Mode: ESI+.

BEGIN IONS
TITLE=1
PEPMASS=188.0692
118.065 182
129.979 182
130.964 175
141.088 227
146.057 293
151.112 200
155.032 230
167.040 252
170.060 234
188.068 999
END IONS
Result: Mass differences fit H2O to 170.060, C2H2O to 146.057. RT 95 s.

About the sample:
Species: Homo sapiens
Mass spectrometer: maXis
Material: skin swab, Face
Time: week 1.5
Clinical group: healthy
Treatment: no beauty products
Method: C18 positive ESI, maXis Q-TOF
Dataset: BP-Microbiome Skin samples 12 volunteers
